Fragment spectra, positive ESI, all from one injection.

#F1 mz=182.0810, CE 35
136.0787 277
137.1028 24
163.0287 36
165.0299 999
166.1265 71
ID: Ion formula probably C9H12NO3+. Much of the strong signal is not assigned to this ion. RT = 11.9 min

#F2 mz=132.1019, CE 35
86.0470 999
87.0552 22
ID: Ion formula probably C6H14NO2+. Much of the strong signal is not assigned to this ion. RT = 11.9 min

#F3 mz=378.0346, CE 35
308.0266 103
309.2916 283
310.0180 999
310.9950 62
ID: Reads as inorganic or metal-containing ion. A better scan would help confirm this. (p = 0.78). RT = 11.9 min

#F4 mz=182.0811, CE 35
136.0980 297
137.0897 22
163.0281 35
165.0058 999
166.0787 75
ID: Ion formula probably C9H12NO3+. A better scan would help confirm this. Much of the strong signal is not assigned to this ion. RT = 11.9 min

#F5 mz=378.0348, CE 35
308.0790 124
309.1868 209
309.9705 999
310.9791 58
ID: Reads as inorganic or metal-containing ion. A better scan would help confirm this. (p = 0.78). RT = 11.9 min

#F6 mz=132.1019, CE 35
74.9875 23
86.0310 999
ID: Ion formula probably C6H14NO2+. Much of the strong signal is not assigned to this ion. RT = 11.9 min

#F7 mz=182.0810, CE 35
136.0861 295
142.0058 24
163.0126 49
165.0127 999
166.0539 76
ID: Ion formula probably C9H12NO3+. A better scan would help confirm this. Much of the strong signal is not assigned to this ion. RT = 11.9 min

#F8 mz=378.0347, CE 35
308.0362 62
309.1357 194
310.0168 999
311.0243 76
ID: Reads as inorganic or metal-containing ion. A better scan would help confirm this. (p = 0.78). RT = 11.9 min

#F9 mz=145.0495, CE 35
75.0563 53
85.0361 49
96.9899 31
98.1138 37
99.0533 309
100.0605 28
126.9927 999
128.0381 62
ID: Ion formula probably C6H9O4+. A better scan would help confirm this. Much of the strong signal is not assigned to this ion. RT = 11.9 min

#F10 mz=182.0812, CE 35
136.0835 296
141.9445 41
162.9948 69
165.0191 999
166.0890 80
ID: Ion formula probably C9H12NO3+. A better scan would help confirm this. Much of the strong signal is not assigned to this ion. RT = 12.0 min

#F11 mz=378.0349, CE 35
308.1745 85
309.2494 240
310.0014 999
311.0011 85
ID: Reads as inorganic or metal-containing ion. A better scan would help confirm this. (p = 0.78). RT = 12.0 min

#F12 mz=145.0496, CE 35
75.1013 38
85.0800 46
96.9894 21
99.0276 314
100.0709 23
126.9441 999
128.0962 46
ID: Ion formula probably C6H9O4+. A better scan would help confirm this. Much of the strong signal is not assigned to this ion. RT = 12.0 min

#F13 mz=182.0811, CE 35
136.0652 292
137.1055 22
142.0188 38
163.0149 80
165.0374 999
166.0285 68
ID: Ion formula probably C9H12NO3+. A better scan would help confirm this. Much of the strong signal is not assigned to this ion. RT = 12.0 min

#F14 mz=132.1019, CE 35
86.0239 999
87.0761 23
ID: Ion formula probably C6H14NO2+. Much of the strong signal is not assigned to this ion. RT = 12.0 min

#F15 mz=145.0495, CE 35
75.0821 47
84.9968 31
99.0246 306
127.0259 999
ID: Ion formula probably C6H9O4+. A better scan would help confirm this. Much of the strong signal is not assigned to this ion. RT = 12.0 min

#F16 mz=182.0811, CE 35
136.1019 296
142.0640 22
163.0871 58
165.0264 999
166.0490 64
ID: Ion formula probably C9H12NO3+. A better scan would help confirm this. Much of the strong signal is not assigned to this ion. RT = 12.0 min

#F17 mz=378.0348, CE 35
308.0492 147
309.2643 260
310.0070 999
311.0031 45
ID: Reads as inorganic or metal-containing ion. A better scan would help confirm this. (p = 0.78). RT = 12.0 min

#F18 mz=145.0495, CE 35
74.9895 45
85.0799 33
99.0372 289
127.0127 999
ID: Ion formula probably C6H9O4+. Much of the strong signal is not assigned to this ion. RT = 12.0 min

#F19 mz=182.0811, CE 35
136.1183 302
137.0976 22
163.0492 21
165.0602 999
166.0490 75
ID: Ion formula probably C9H12NO3+. A better scan would help confirm this. Much of the strong signal is not assigned to this ion. RT = 12.1 min

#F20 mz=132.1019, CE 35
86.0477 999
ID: Ion formula probably C6H14NO2+. Much of the strong signal is not assigned to this ion. RT = 12.1 min

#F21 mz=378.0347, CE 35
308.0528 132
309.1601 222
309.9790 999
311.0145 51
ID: Reads as inorganic or metal-containing ion. A better scan would help confirm this. (p = 0.78). RT = 12.1 min

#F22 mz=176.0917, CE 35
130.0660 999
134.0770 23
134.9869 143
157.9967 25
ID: The ion is C7H14NO4+. A better scan would help confirm this. Much of the strong signal is not assigned to this ion. RT = 12.1 min

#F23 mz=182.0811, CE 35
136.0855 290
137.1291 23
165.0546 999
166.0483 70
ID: Ion formula probably C9H12NO3+. (p = 0.65). RT = 12.1 min.
Assigned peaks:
166.0483 C8H8NO3+ (loss of CH4)
165.0546 C9H9O3+ (loss of NH3)

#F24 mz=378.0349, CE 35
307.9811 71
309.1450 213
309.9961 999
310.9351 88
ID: Reads as inorganic or metal-containing ion. A better scan would help confirm this. (p = 0.78). RT = 12.1 min

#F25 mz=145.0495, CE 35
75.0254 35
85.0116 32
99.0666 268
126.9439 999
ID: The ion is C6H9O4+. Much of the strong signal is not assigned to this ion. RT = 12.1 min

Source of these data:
Listed for the study as a whole: Jatropha curcas, blank sample
Mass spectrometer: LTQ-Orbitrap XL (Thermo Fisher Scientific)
Sample: dev stage: stage 2; organism: Jatropha curcas; isolate: KDRI2022_SE15_JC0002
Dataset: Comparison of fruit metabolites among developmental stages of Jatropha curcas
